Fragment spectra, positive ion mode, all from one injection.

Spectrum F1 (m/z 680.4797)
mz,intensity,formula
678.4124,121,
677.5728,45,
677.4078,166,
665.4542,160,
664.4563,365,
663.4542,587,C42H64O4P+
662.4955,54,
640.4006,47,
609.3949,118,
608.3932,354,
607.3907,838,C38H56O4P+
556.4762,51,
555.1921,53,
554.3238,50,
553.3379,136,
552.4415,60,
552.3327,313,
551.3287,999,C34H48O4P+
537.3938,56,
496.2704,176,
495.2689,735,C30H40O4P+
440.2075,47,
439.2040,165,C26H32O4P+
431.9138,57,
363.1655,48,
252.2676,53,C17H34N+
157.1194,44,
102.1249,52,
-> Likely Tris(2,4-di-tert-butylphenyl)phosphate, CC(C)(C)c1ccc(OP(=O)(Oc2ccc(C(C)(C)C)cc2C(C)(C)C)Oc2ccc(C(C)(C)C)cc2C(C)(C)C)c(C(C)(C)C)c1 (C42H63O4P, [M+NH4]+). Class: Organic phosphoric acids and derivatives. Estimated probability 0.81. Observed at 12.8 min.
Structure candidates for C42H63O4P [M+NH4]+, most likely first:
- 81% Tris(2,4-di-tert-butylphenyl)phosphate, CC(C)(C)c1ccc(OP(=O)(Oc2ccc(C(C)(C)C)cc2C(C)(C)C)Oc2ccc(C(C)(C)C)cc2C(C)(C)C)c(C(C)(C)C)c1
- 19% other

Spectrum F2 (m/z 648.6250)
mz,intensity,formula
646.6579,65,
646.4365,71,
639.9573,68,
634.5980,74,
631.6363,171,
582.9923,71,
515.5195,81,C36H67O+
368.3964,84,
292.3090,80,
285.2875,94,
283.2919,75,
283.2670,77,
282.2793,299,C18H36NO+
277.0712,88,
267.2856,91,
266.2736,127,
265.2718,368,
264.2688,999,C18H34N+
262.2495,71,
262.2206,90,
252.2656,136,
250.2539,66,C17H32N+
247.2410,69,C18H31+
226.9432,63,
120.0335,72,
116.9479,91,
115.0703,90,
93.0701,102,C7H9+
-> Tentative composition C42H82NO3+. Class: Sphingolipids. Estimated probability 0.75. Observed at 12.7 min.

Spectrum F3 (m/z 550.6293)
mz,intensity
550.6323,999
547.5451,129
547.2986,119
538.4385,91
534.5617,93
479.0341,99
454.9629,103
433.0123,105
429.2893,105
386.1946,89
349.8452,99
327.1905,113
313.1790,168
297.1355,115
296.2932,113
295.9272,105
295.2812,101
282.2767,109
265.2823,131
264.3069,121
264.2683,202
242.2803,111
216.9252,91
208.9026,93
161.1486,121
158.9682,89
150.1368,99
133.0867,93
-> Tentative composition C38H80N+. Much of the strong signal is not assigned to this ion. Observed at 13.1 min.

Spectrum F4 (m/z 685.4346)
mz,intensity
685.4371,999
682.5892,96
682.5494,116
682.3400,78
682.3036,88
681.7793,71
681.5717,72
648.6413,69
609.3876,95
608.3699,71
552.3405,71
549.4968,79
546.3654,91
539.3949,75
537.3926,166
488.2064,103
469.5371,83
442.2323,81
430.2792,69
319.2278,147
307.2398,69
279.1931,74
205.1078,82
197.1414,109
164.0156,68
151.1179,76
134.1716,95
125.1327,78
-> Composition C42H63NaO4P+; not identified further. Another ion of the same compound would help confirm this. Observed at 12.8 min.

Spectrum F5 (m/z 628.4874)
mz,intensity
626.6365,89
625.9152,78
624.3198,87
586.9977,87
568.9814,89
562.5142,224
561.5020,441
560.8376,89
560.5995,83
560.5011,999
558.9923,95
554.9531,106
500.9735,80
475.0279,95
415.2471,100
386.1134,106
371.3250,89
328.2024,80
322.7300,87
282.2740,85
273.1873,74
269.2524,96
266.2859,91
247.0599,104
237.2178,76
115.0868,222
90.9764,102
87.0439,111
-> Small ions: 115.0868 C5H11N2O+, 87.0439 C4H7O2+. Observed at 12.5 min.

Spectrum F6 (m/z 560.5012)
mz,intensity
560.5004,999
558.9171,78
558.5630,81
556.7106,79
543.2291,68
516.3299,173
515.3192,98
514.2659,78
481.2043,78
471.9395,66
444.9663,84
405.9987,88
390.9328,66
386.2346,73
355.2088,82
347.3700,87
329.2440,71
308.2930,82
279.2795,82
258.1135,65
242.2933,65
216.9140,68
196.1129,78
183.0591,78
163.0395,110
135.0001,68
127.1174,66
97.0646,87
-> Composition C34H67NNaO3+; not identified further. Another ion of the same compound would help confirm this. Observed at 12.5 min.

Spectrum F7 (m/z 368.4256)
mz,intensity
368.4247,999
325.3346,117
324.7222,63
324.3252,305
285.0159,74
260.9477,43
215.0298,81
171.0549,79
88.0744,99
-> Tentative composition C25H54N+. Observed at 12.8 min.

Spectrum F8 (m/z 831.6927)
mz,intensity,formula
776.5880,47,
772.4780,36,
690.6766,40,C45H88NO3+
689.6387,36,
688.6257,38,
661.6298,35,
646.6173,34,
631.6218,42,
630.6430,36,
617.5117,52,
549.3148,43,
509.3725,38,
383.3603,33,
356.8175,36,
308.3102,36,
302.8096,34,
290.2308,36,
283.0156,36,
211.2048,37,
185.0796,115,C9H13O4+
184.0731,999,C5H15NO4P+
177.0072,49,C4H6N2O4P+
164.0868,33,
162.0864,38,
104.1110,38,
95.0830,41,
82.9427,38,
52.0426,33,
-> C47H96N2O7P+; most likely C47H95N2O7P as [M+H]+. No structure assigned. Estimated probability 0.75. Observed at 13.3 min.

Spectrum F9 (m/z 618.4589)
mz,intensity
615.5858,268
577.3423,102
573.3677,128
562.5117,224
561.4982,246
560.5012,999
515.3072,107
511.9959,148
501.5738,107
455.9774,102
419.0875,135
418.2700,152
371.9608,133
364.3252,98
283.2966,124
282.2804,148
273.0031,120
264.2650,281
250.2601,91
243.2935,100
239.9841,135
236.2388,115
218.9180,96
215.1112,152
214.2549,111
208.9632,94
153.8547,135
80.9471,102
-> Tentative composition C33H64NO9+. Much of the strong signal is not assigned to this ion. Observed at 12.5 min.

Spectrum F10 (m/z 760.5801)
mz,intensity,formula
760.5911,59,C42H83NO8P+ precursor
757.0143,59,
756.6627,71,
721.4720,83,
699.5278,61,C40H76O7P+
634.4759,64,C34H69NO7P+
617.4623,64,
481.2853,78,
439.2261,59,
418.8015,68,
404.7965,68,
319.2066,60,C23H27O+
310.8205,77,
283.2590,60,
277.2127,56,
256.9067,60,
254.8272,69,
253.1102,60,
203.1305,77,
185.0747,102,
184.0723,999,C5H15NO4P+
120.9693,82,C2H2O4P+
102.1265,59,C6H16N+
102.0733,75,
101.0700,400,
98.9851,69,H4O4P+
98.0676,93,
97.0778,90,
-> Probably PC 34:1, C42H82NO8P, as [M+H]+. Estimated probability 0.75. Observed at 13.1 min.

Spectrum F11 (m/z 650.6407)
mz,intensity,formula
648.4318,73,
647.4398,79,
631.6264,61,
630.6250,113,
615.5436,45,
614.6365,60,
537.4145,59,
406.8116,52,
352.3667,54,
351.3562,50,
284.2809,65,
283.2693,48,
283.2061,56,
282.2801,220,C18H36NO+
281.2591,52,
266.2821,54,C18H36N+
265.2724,404,
264.2685,999,C18H34N+
253.2728,59,
252.2665,122,
250.2536,55,C17H32N+
247.2408,56,C18H31+
243.2840,56,
210.2178,65,
191.0322,48,
180.9322,63,
175.0344,48,
166.0916,92,
-> Tentative composition C42H84NO3+. Estimated probability 0.58. Observed at 13.0 min.

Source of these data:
Study organism: Homo sapiens
MS platform: maXis
Study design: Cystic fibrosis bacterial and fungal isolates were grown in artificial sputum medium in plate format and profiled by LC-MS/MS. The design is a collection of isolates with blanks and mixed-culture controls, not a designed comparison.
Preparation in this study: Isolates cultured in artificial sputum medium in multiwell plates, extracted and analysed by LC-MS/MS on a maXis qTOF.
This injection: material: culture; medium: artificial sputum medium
Project: CF Strains ASM Media
